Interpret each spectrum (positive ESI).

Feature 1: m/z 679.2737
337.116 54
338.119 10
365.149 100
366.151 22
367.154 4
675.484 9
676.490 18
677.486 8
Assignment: Ranked ion formulas (unconfirmed): C37H43O12+, score 0.13. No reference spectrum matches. RT 8.3 min.

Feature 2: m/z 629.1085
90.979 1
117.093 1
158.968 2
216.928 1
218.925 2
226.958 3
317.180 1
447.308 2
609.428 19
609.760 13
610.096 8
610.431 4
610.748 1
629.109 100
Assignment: Reads as inorganic or metal-containing ion. This scan alone may not settle the call. (p = 0.53). RT 10.6 min.

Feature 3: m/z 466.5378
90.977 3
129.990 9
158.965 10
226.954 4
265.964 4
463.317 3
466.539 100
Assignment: Reads as inorganic or metal-containing ion. (p = 0.80). RT 11.6 min.

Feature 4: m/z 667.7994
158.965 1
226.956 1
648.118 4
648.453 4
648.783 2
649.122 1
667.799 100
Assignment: Reads as inorganic or metal-containing ion. This scan alone may not settle the call. (p = 0.75). RT 11.2 min.

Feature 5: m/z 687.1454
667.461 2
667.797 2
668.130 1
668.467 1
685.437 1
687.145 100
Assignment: Reads as inorganic or metal-containing ion. This scan alone may not settle the call. (p = 0.60). RT 11.5 min.

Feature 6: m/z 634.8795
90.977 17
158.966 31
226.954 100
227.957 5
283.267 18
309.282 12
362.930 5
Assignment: Reads as inorganic or metal-containing ion. (p = 0.80). RT 11.7 min.

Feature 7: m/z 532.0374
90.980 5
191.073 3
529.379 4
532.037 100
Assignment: Reads as inorganic or metal-containing ion. This scan alone may not settle the call. (p = 0.76). RT 9.6 min.

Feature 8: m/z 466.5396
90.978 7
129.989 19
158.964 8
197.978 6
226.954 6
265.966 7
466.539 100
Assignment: Reads as inorganic or metal-containing ion. (p = 0.80). RT 11.6 min.

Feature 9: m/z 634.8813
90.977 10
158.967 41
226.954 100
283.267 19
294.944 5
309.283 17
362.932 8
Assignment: Reads as inorganic or metal-containing ion. (p = 0.80). RT 11.5 min.

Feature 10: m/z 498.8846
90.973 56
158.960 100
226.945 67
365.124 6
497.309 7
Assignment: Reads as inorganic or metal-containing ion. This scan alone may not settle the call. (p = 0.78). RT 10.7 min.

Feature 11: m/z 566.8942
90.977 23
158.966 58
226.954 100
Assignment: Reads as inorganic or metal-containing ion. (p = 0.80). RT 11.6 min.

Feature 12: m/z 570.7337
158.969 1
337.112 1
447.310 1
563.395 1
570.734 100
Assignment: Reads as inorganic or metal-containing ion. This scan alone may not settle the call. (p = 0.78). RT 10.1 min.

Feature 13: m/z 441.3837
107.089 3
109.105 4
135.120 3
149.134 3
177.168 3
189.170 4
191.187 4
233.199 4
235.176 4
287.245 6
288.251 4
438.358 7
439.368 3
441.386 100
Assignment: Small ions: 149.134 C11H17+. Formula: undetermined. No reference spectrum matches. RT 8.9 min.

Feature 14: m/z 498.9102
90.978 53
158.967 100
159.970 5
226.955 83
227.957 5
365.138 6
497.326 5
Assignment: Reads as inorganic or metal-containing ion. (p = 0.80). RT 10.9 min.

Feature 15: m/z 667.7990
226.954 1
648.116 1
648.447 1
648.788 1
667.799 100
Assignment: Reads as inorganic or metal-containing ion. This scan alone may not settle the call. (p = 0.78). RT 11.2 min.

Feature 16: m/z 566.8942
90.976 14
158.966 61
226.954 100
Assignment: Reads as inorganic or metal-containing ion. (p = 0.80). RT 11.6 min.

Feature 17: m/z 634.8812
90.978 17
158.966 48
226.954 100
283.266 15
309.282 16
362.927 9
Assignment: Reads as inorganic or metal-containing ion. (p = 0.80). RT 11.7 min.

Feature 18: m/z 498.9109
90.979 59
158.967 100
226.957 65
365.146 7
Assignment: Reads as inorganic or metal-containing ion. (p = 0.80). RT 10.7 min.

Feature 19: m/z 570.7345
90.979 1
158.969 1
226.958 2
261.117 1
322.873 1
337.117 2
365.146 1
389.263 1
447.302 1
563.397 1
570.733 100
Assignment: Reads as inorganic or metal-containing ion. (p = 0.80). RT 10.0 min.

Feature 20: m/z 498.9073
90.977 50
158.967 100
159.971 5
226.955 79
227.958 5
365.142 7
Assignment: Reads as salt cluster ion (C7H3O10F6Na6+). (p = 0.96). RT 11.4 min.

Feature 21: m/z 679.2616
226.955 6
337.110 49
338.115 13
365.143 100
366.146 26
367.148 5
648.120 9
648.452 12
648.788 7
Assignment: Formula: undetermined. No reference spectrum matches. RT 11.0 min.

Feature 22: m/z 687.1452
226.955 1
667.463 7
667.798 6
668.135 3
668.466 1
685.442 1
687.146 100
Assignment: Reads as inorganic or metal-containing ion. This scan alone may not settle the call. (p = 0.70). RT 11.5 min.

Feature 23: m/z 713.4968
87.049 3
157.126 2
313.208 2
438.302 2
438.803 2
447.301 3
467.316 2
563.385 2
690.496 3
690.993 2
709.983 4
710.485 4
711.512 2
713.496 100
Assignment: Formula: undetermined. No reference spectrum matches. RT 9.4 min.

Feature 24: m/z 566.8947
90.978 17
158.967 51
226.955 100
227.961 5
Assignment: Reads as inorganic or metal-containing ion. (p = 0.80). RT 11.3 min.

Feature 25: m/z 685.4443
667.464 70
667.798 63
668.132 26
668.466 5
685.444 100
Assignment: Tentative composition C42H63NaO4P+. Another ion of the same compound would help confirm this. Some main peaks are unassigned, so the spectrum may be mixed. RT 11.4 min.

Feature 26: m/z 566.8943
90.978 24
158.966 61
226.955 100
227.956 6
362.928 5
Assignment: Reads as inorganic or metal-containing ion. (p = 0.80). RT 11.5 min.

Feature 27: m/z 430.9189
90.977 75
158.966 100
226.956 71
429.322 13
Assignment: Reads as salt cluster ion (C6H6O12Na7+). (p = 0.84). RT 11.3 min.

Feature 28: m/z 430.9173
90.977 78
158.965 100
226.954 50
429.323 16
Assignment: Reads as salt cluster ion (C6H6O12Na7+). (p = 0.84). RT 11.8 min.

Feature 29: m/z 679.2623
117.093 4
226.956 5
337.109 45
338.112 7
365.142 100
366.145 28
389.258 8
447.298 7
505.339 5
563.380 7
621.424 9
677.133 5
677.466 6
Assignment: Formula: undetermined. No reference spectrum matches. RT 11.3 min.

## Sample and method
Species: Homo sapiens
Instrument: impact
Sample metadata: material: Urine; method: C18 RP-UHPLC, positive mode, Bruker Maxis Impact
Study: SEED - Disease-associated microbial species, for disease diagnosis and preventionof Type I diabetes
